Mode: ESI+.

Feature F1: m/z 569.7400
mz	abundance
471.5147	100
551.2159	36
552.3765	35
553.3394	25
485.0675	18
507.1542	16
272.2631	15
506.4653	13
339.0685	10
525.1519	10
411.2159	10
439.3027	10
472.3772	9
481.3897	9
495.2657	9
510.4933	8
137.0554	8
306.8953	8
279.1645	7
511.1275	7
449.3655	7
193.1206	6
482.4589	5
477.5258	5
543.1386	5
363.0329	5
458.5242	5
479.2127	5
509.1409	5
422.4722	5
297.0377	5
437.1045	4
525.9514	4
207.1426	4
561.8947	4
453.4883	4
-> Likely inorganic or metal-containing ion. A better scan would help confirm this. RT = 1.7 min

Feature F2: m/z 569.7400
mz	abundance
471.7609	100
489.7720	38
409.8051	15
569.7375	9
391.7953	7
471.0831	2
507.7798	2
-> Likely inorganic or metal-containing ion. RT = 1.7 min

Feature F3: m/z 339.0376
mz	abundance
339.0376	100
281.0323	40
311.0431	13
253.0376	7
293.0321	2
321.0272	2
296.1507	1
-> Likely metal adduct ion. RT = 2.2 min

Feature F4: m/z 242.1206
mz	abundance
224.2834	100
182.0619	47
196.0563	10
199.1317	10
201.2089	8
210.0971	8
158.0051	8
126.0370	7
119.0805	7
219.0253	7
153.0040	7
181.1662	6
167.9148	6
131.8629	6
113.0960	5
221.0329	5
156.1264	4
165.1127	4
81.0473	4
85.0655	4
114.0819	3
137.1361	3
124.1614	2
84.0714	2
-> Best ion formula, uncertain: C12H20NO2S+. A better scan would help confirm this. Much of the strong signal is not assigned to this ion. RT = 1.7 min

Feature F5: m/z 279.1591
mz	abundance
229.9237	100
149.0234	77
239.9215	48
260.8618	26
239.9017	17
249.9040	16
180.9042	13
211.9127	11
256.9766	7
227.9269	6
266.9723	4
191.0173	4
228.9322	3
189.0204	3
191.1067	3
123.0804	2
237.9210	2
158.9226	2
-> Best ion formula, uncertain: C16H23O4+. RT = 1.8 min

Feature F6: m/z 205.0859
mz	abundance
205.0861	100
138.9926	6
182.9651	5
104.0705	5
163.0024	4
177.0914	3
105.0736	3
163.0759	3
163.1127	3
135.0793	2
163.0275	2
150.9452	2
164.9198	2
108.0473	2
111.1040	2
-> Best ion formula, uncertain: C12H13O3+. A better scan would help confirm this. RT = 2.0 min

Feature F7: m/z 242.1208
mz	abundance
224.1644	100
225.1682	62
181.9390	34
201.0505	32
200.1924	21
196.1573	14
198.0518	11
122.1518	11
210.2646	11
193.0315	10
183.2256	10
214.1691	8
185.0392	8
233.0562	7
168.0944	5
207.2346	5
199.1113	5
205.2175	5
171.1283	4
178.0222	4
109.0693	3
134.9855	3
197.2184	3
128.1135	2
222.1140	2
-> Best ion formula, uncertain: C12H20NO2S+. A better scan would help confirm this. Much of the strong signal is not assigned to this ion. RT = 1.9 min

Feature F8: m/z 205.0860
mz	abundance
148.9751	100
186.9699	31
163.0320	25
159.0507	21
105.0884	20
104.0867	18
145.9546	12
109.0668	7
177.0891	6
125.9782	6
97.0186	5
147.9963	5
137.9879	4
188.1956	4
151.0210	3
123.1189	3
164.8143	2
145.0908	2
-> Best ion formula, uncertain: C12H13O3+. A better scan would help confirm this. Much of the strong signal is not assigned to this ion. RT = 1.9 min

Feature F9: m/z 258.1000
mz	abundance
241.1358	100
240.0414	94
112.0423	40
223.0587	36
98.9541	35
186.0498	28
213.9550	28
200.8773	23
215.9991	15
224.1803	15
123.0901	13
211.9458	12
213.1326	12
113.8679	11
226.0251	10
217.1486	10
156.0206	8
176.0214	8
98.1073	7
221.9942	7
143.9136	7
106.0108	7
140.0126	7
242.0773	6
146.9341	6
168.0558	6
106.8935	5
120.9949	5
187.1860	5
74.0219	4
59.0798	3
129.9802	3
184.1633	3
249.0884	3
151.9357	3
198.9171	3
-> Neutral losses: C6H10O4 to 112.0423. By mass alone: 168.0558 C10H6N3+. No confident formula. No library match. RT = 2.2 min

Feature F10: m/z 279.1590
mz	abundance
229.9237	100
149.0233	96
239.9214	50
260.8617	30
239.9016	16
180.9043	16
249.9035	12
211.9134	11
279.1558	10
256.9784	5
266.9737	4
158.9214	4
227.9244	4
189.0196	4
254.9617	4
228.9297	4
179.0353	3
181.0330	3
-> Best ion formula, uncertain: C16H23O4+. RT = 2.0 min

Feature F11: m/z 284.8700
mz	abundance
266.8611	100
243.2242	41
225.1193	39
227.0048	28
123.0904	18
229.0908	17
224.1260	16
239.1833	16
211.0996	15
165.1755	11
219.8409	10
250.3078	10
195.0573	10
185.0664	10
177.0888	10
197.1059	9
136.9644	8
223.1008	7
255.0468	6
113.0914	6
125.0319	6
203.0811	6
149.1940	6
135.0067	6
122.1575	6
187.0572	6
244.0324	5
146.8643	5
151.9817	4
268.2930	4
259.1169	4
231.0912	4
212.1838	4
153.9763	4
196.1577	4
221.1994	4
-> Likely inorganic or metal-containing ion. A better scan would help confirm this. RT = 1.8 min

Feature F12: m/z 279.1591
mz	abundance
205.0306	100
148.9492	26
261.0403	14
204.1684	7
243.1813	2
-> Best ion formula, uncertain: C16H23O4+. A better scan would help confirm this. Much of the strong signal is not assigned to this ion. RT = 1.8 min

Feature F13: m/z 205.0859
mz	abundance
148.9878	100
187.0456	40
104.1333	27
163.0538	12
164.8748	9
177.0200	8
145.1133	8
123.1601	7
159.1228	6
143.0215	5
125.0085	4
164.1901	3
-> Best ion formula, uncertain: C12H13O3+. A better scan would help confirm this. Much of the strong signal is not assigned to this ion. RT = 2.1 min

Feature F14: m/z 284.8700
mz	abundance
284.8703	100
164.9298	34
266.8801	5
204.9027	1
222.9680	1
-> Likely inorganic or metal-containing ion. RT = 2.0 min

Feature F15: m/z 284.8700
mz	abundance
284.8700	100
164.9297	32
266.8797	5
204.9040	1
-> Likely inorganic or metal-containing ion. RT = 1.8 min

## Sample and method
Species: Homo sapiens
Acquired on: LTQ Velos ETD
Study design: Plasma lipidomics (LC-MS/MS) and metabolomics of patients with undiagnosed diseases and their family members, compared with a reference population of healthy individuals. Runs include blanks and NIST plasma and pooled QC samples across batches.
Method: LC-MS/MS lipidomics, positive mode
Clinical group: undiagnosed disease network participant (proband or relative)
Material: blood plasma
Dataset: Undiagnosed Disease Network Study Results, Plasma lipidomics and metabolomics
